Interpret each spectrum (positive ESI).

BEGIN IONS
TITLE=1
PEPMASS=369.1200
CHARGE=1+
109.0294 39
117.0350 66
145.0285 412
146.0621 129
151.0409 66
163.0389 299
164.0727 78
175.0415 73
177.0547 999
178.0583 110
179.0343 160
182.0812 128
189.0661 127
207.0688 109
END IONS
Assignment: Ion C17H21O9+, likely [M+H]+ of C17H20O9; structure open. Confidence 0.86. Retention 72 s.
Chance of each structure for C17H20O9 [M+H]+: 3-O-Feruloylquinic acid, COc1cc(C=CC(=O)OC2CC(O)(C(=O)O)CC(O)C2O)ccc1O (18%) | none of these (82%)

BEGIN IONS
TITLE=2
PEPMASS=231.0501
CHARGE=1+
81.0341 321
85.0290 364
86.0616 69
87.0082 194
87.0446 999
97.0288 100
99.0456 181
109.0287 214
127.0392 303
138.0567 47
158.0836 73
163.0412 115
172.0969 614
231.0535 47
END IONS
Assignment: Best ion formula, uncertain: C9H11O7+. Confidence 0.66. Retention 63 s.
Chance of each structure for C9H14O9 [M+H-2H2O]+: O=C(O)CC(=O)OCC1OC(O)C(O)C(O)C1O (43%) | none of these (57%)

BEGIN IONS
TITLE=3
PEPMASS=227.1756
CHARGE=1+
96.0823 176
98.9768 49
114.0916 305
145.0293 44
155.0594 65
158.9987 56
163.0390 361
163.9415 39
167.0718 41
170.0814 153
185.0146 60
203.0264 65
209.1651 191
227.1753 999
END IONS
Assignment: Best ion formula, uncertain: C12H23N2O2+. Retention 53 s.

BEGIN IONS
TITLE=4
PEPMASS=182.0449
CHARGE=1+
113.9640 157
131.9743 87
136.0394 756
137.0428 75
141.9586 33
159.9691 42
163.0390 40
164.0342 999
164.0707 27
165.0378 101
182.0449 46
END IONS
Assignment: [M+H]+ of C8H7NO4, probably DIBOA, O=C1C(O)Oc2ccccc2N1O. Confidence 0.76. Retention 56 s.
Chance of each structure for C8H7NO4 [M+H]+: DIBOA, O=C1C(O)Oc2ccccc2N1O (76%) | O=C1Nc2ccc(O)cc2OC1O (4%) | none of these (20%)

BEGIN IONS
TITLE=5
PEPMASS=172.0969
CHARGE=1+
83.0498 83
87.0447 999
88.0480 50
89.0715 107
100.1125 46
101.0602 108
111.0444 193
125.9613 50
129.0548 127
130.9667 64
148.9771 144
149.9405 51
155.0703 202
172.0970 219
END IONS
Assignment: Best ion formula, uncertain: C8H14NO3+. Confidence 0.80. Retention 64 s.

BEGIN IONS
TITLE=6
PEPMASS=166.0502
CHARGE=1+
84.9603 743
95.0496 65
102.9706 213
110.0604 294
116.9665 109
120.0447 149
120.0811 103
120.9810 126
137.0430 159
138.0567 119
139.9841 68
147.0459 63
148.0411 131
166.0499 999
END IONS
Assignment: The ion is C8H8NO3+. This scan alone may not settle the call. Retention 59 s.

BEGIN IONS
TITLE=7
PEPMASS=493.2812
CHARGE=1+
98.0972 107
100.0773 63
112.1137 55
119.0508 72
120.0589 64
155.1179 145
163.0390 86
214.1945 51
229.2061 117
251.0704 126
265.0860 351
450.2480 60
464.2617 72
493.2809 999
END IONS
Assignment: [M+H]+ of C28H36N4O4; a weak lead is O=C1C2c3cc(ccc3OC2c2ccc(O)cc2)C2CC(O)=NCCCN1CCCCNCCCN2 or something close to it. This scan alone may not settle the call. Confidence 0.50. Retention 70 s.
Chance of each structure for C28H36N4O4 [M+H]+: O=C1C2c3cc(ccc3OC2c2ccc(O)cc2)C2CC(O)=NCCCN1CCCCNCCCN2 (30%) | O=C1CC2NCCCCNCCCN(CCCN1)C(=O)C1c3cc2ccc3OC1c1ccc(O)cc1 (7%) | O=C1CC2NCCCNCCCCN(CCCN1)C(=O)C=Cc1ccc(O)c(c1)Oc1ccc2cc1 (6%) | O=C1CC2NCCCNCCCCN(CCCN1)C(=O)C1c3c(cccc32)OC1c1ccc(O)cc1 (5%) | none of these (52%)

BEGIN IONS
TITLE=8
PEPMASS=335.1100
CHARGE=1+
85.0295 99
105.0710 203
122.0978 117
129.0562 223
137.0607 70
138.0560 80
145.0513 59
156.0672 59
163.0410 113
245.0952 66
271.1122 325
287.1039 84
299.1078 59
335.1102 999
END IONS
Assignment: Fragments with one fitting formula: 138.0560 C7H8NO2+, 137.0607 C8H9O2+, 105.0710 C8H9+, 85.0295 C4H5O2+. Retention 49 s.

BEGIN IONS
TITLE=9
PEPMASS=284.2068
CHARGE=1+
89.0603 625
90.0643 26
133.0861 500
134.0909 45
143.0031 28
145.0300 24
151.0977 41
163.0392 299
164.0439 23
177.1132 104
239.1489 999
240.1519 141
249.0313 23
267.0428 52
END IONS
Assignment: Tentatively 3,6,9,12,15-Pentaoxaheptadecan-1-ol, CCOCCOCCOCCOCCOCCO (C12H26O6, [M+NH4]+). Class: Organooxygen compounds. This scan alone may not settle the call. Confidence 0.50. Retention 65 s.
Chance of each structure for C12H26O6 [M+NH4]+: 3,6,9,12,15-Pentaoxaheptadecan-1-ol, CCOCCOCCOCCOCCOCCO (50%) | none of these (50%)

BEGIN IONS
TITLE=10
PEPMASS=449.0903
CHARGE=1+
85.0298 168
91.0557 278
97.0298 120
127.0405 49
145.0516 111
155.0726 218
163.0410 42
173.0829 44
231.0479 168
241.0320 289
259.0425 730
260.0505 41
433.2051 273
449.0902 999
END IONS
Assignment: Ion C15H22NaO14+, likely [M+Na]+ of C15H22O14; structure open. This scan alone may not settle the call. Confidence 0.71. Retention 53 s.
Chance of each structure for C15H22O14 [M+Na]+: COC(=O)C1OC(OC2(C(=O)OC)OC(C(=O)OC)C(O)C2O)C(O)C(O)C1O (13%) | none of these (87%)

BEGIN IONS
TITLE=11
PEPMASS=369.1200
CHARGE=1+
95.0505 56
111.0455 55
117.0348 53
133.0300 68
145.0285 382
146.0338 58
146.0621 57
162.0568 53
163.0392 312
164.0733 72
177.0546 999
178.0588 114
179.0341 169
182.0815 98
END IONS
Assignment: [M+H]+ of C17H20O9; probably 3-O-Feruloylquinic acid, COc1cc(C=CC(=O)OC2CC(O)(C(=O)O)CC(O)C2O)ccc1O or a near isomer. This scan alone may not settle the call. Confidence 0.71. Retention 62 s.
Chance of each structure for C17H20O9 [M+H]+: 4-Feruloylquinic acid, COc1cc(C=CC(=O)OC2C(O)CC(O)(C(=O)O)CC2O)ccc1O (8%) | 3-O-Feruloylquinic acid, COc1cc(C=CC(=O)OC2CC(O)(C(=O)O)CC(O)C2O)ccc1O (6%) | COc1ccc(C=CC(=O)OC2C(O)CC(O)(C(=O)O)CC2O)cc1O (3%) | none of these (83%)

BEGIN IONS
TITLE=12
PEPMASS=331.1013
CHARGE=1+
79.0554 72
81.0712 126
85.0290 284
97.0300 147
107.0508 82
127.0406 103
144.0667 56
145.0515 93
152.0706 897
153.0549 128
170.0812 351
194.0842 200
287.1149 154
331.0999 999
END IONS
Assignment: Best ion formula, uncertain: C12H20NaO9+. This ion alone may not settle the call. Much of the strong signal is not assigned to this ion. Retention 50 s.

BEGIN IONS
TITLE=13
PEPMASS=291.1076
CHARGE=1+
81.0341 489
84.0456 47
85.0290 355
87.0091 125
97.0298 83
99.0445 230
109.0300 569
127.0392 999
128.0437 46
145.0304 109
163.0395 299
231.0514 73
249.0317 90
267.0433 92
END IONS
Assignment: Best ion formula, uncertain: C12H19O8+. This spectrum alone may not be enough to confirm it. Confidence 0.58. Retention 63 s.
Chance of each structure for C12H20O9 [M+H-H2O]+: CC(C)OC1OC(COC(=O)CC(=O)O)C(O)C(O)C1O (in silico) (10%) | none of these (90%)

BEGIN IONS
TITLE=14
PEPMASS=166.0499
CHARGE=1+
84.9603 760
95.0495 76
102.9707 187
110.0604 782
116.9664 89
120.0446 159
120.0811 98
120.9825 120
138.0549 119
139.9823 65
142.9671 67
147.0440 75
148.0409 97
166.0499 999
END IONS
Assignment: Best ion formula, uncertain: C8H8NO3+. May be an in-source fragment. Retention 71 s.

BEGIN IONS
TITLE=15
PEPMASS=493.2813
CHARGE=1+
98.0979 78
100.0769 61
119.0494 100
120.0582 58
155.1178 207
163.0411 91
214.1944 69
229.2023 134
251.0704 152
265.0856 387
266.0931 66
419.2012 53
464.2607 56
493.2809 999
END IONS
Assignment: [M+H]+ of C28H36N4O4; a weak lead is O=C1C2c3cc(ccc3OC2c2ccc(O)cc2)C2CC(O)=NCCCN1CCCCNCCCN2 or something close to it. Confidence 0.52. Retention 63 s.
Chance of each structure for C28H36N4O4 [M+H]+: O=C1C2c3cc(ccc3OC2c2ccc(O)cc2)C2CC(O)=NCCCN1CCCCNCCCN2 (35%) | O=C1CC2NCCCNCCCCN(CCCN1)C(=O)C=Cc1ccc(O)c(c1)Oc1ccc2cc1 (12%) | O=C1CC2NCCCNCCCCN(CCCN1)C(=O)C1c3c(cccc32)OC1c1ccc(O)cc1 (11%) | O=C1CC2NCCCCNCCCN(CCCN1)C(=O)C1c3cc2ccc3OC1c1ccc(O)cc1 (6%) | none of these (36%)

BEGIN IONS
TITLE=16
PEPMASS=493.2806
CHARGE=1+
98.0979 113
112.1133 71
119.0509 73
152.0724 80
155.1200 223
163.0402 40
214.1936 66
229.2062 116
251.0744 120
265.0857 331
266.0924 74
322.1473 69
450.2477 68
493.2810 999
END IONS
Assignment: The ion is C28H37N4O4+. This scan alone may not settle the call. Retention 51 s.

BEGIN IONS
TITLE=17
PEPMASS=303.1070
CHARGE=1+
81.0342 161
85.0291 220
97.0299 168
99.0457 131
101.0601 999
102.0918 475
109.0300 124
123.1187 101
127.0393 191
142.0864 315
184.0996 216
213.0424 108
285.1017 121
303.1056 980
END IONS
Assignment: Fragments with one fitting formula: 127.0393 C6H7O3+, 102.0918 C5H12NO+, 101.0601 C5H9O2+, 85.0291 C4H5O2+, 81.0342 C5H5O+. Retention 50 s.

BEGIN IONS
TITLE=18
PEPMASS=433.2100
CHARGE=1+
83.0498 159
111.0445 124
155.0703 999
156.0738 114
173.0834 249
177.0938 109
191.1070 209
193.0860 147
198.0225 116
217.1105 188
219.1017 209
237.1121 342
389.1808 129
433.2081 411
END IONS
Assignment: Fragments with one fitting formula: 111.0445 C6H7O2+, 83.0498 C5H7O+. Retention 65 s.

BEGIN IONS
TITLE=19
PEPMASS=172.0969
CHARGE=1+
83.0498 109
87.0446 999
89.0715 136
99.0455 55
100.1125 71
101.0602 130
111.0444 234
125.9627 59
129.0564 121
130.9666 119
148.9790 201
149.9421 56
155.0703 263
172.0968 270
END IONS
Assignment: Best ion formula, uncertain: C8H14NO3+. This scan alone may not settle the call. Confidence 0.78. Retention 58 s.

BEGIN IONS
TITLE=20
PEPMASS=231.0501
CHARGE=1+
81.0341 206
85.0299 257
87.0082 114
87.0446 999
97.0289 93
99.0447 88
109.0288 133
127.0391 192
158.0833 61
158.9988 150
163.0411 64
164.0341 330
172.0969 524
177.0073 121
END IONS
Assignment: Best ion formula, uncertain: C9H11O7+. Confidence 0.66. Retention 58 s.
Chance of each structure for C9H14O9 [M+H-2H2O]+: O=C(O)CC(=O)OCC1OC(O)C(O)C(O)C1O (42%) | none of these (58%)

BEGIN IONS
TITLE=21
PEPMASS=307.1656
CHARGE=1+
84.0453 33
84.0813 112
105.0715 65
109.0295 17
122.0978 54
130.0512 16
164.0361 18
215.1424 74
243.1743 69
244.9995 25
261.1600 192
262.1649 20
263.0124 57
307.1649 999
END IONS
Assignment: Ion C16H23N2O4+, likely [M+H]+ of C16H22N2O4; structure open. This scan alone may not settle the call. Confidence 0.76. Retention 51 s.

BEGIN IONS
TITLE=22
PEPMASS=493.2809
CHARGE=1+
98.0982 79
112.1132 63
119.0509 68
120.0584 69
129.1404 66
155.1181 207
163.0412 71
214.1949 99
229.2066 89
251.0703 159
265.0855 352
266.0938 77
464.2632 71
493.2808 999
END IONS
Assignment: [M+H]+ of C28H36N4O4; a weak lead is O=C1C2c3cc(ccc3OC2c2ccc(O)cc2)C2CC(O)=NCCCN1CCCCNCCCN2 or something close to it. This scan alone may not settle the call. Confidence 0.51. Retention 57 s.
Chance of each structure for C28H36N4O4 [M+H]+: O=C1C2c3cc(ccc3OC2c2ccc(O)cc2)C2CC(O)=NCCCN1CCCCNCCCN2 (30%) | O=C1CC2NCCCCNCCCN(CCCN1)C(=O)C1c3cc2ccc3OC1c1ccc(O)cc1 (7%) | O=C1CC2NCCCNCCCCN(CCCN1)C(=O)C=Cc1ccc(O)c(c1)Oc1ccc2cc1 (6%) | O=C1CC2NCCCNCCCCN(CCCN1)C(=O)C1c3c(cccc32)OC1c1ccc(O)cc1 (5%) | none of these (52%)

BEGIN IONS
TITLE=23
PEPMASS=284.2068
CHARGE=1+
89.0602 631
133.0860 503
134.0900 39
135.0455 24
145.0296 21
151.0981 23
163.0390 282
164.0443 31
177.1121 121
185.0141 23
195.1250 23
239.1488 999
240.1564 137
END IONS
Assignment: Tentatively 3,6,9,12,15-Pentaoxaheptadecan-1-ol, CCOCCOCCOCCOCCOCCO (C12H26O6, [M+NH4]+). Class: Organooxygen compounds. Confidence 0.53. Retention 60 s.
Chance of each structure for C12H26O6 [M+NH4]+: 3,6,9,12,15-Pentaoxaheptadecan-1-ol, CCOCCOCCOCCOCCOCCO (53%) | none of these (47%)

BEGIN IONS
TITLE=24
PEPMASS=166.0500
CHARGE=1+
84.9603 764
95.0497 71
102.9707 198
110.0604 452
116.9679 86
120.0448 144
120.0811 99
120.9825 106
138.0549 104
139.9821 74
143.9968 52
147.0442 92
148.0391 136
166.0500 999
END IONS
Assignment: Best ion formula, uncertain: C8H8NO3+. Retention 65 s.

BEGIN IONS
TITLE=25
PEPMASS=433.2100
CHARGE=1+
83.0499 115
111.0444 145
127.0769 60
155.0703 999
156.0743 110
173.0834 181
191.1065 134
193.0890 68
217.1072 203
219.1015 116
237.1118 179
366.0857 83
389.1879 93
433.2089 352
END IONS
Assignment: Fragments with one fitting formula: 111.0444 C6H7O2+, 83.0499 C5H7O+. Retention 53 s.

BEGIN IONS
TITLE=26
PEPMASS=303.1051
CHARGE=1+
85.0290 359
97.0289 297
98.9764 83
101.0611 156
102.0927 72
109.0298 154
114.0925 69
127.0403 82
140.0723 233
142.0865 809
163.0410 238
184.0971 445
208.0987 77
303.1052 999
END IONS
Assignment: The ion is C11H20NaO8+. This ion alone may not settle the call. Retention 61 s.

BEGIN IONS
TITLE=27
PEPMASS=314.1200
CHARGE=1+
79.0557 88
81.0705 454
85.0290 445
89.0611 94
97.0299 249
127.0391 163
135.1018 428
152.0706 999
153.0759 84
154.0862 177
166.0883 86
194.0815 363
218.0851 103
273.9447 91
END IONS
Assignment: Tentative formulas, best first: C18H17FNO3+ (70% of fragment height). Fragments with one fitting formula: 135.1018 C6H15O3+, 85.0290 C4H5O2+, 81.0705 C6H9+. Retention 50 s.

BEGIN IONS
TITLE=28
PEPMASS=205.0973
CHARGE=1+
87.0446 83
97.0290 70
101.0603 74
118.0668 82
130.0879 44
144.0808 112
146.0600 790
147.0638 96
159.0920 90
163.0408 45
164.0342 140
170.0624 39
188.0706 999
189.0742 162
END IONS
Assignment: [M+H]+ of C11H12N2O2, probably Tryptophan, NC(Cc1c[nH]c2ccccc12)C(=O)O. Confidence 0.82. Retention 54 s.
Chance of each structure for C11H12N2O2 [M+H]+: Tryptophan, NC(Cc1c[nH]c2ccccc12)C(=O)O (82%) | none of these (18%)

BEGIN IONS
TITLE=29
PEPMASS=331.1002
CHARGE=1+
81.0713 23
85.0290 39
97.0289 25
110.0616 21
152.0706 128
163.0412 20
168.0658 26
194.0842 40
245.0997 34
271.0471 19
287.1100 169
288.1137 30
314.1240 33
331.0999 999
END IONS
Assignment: Best ion formula, uncertain: C12H20NaO9+. Retention 67 s.

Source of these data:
Sample origin: Zea mays
Mass spectrometer: Q-Exactive
Study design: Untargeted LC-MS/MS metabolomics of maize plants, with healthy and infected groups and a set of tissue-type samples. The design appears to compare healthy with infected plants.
Health: infected
Method: Q-Exactive LC-MS/MS
Dataset: 3D-Maize I
Keywords: Maize, Metabolomics, LC-MS/MS
